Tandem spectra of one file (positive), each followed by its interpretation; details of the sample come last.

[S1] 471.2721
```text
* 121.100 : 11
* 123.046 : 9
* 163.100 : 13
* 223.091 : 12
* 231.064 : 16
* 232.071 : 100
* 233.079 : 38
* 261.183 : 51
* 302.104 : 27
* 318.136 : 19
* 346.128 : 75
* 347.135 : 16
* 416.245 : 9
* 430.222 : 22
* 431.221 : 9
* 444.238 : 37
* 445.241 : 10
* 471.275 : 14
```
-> The ion is C26H40NaO6+. Much of the strong signal is not assigned to this ion. Retention time: 259 s.

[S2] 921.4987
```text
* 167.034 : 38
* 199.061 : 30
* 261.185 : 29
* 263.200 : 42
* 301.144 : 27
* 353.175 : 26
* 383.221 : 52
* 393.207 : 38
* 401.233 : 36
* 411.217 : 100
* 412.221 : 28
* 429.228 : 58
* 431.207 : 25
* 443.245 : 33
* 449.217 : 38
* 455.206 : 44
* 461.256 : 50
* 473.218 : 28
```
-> Best ion formula, uncertain: C52H73O14+. Retention time: 261 s.

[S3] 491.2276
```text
* 171.116 : 25 = C13H15+
* 185.132 : 29 = C14H17+
* 211.149 : 24
* 217.122 : 26 = C14H17O2+
* 227.179 : 22 = C17H23+
* 237.163 : 33 = C18H21+
* 241.121 : 24 = C16H17O2+
* 255.175 : 48
* 265.159 : 35 = C19H21O+
* 267.138 : 30
* 283.170 : 100
* 293.155 : 35
* 301.180 : 24
* 310.157 : 23
* 311.164 : 66 = C20H23O3+
* 385.202 : 33
* 413.197 : 32
* 431.208 : 40
```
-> Best ion formula, uncertain: C26H35O9+. Estimated probability 0.88. Retention time: 262 s.

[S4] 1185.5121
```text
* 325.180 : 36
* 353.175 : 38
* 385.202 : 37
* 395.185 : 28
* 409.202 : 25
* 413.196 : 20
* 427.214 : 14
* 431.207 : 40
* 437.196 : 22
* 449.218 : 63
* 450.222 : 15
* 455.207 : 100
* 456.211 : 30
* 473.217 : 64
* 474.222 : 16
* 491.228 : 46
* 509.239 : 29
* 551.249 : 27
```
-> Best ion formula, uncertain: C60H81O24+. Retention time: 263 s.

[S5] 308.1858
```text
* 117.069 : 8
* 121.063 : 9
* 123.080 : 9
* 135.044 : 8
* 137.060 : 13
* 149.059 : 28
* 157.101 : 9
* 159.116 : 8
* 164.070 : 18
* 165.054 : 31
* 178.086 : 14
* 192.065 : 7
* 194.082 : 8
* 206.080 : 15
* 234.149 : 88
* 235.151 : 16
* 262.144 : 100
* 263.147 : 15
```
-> Likely formula C17H25NO4 ([M+H]+, ion C17H26NO4+). Retention time: 268 s.

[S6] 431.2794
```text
* 81.070 : 51 = C6H9+
* 95.085 : 68 = C7H11+
* 109.100 : 100 = C8H13+
* 121.101 : 26 = C9H13+
* 123.079 : 26
* 123.116 : 39 = C9H15+
* 135.116 : 27 = C10H15+
* 137.131 : 36 = C10H17+
* 143.086 : 35 = C11H11+
* 177.089 : 30
* 179.070 : 30 = C10H11O3+
* 185.133 : 90 = C14H17+
* 187.076 : 87 = C12H11O2+
* 229.123 : 54
* 333.312 : 33
* 351.324 : 68
* 370.070 : 27
* 379.320 : 41
```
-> Best ion formula, uncertain: C26H39O5+. Estimated probability 0.83. Retention time: 269 s.

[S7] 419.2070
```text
* 143.084 : 24 = C11H11+
* 151.111 : 18 = C10H15O+
* 171.079 : 20 = C12H11O+
* 171.116 : 14 = C13H15+
* 177.055 : 17 = C10H9O3+
* 199.075 : 12 = C13H11O2+
* 203.070 : 29 = C12H11O3+
* 204.077 : 13
* 217.086 : 100 = C13H13O3+
* 218.087 : 15
* 231.066 : 32
* 232.070 : 11
* 245.081 : 40
* 263.092 : 43
* 273.075 : 24 = C15H13O5+
* 291.087 : 17 = C15H15O6+
* 315.196 : 24
* 385.239 : 16
```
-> Best ion formula, uncertain: C23H31O7+. This scan alone may not settle the call. Estimated probability 0.74. Retention time: 269 s.
Candidates for C23H30O7 [M+H]+, with the chance of each: Sequoiamonascin B, CCCCCCCC(O)C1C(=O)OC2(C)C(=O)C3=C(CC12)CC1(C=CC(=O)O1)OC3, p=0.12 | Sequoiamonascin C, CCCCCCCC(O)C1C(=O)OC2(C)C(=O)C3=C(C=C(C=CC(=O)O)OC3)CC12, p=0.07 | not listed, p=0.81

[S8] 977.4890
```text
* 199.112 : 9 = C14H15O+
* 271.133 : 16 = C17H19O3+
* 313.180 : 32
* 314.183 : 9
* 315.160 : 15
* 315.194 : 15 = C20H27O3+
* 329.211 : 24 = C21H29O3+
* 339.195 : 11 = C22H27O3+
* 357.205 : 43 = C22H29O4+
* 358.211 : 10
* 381.207 : 57
* 382.210 : 13
* 399.217 : 27 = C24H31O5+
* 417.227 : 100 = C24H33O6+
* 418.230 : 25
* 441.228 : 52
* 442.231 : 15
* 477.249 : 13
```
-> Best ion formula, uncertain: C54H73O16+. Estimated probability 0.59. Retention time: 273 s.

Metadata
Sample origin: Curreya grandicipis
Instrument: impact HD
Preparation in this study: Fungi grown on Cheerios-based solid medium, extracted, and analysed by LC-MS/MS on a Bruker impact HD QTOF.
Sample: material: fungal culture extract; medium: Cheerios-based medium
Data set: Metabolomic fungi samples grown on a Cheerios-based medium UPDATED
Keywords: Metabolomic, fungi, Microbes, Cheerios
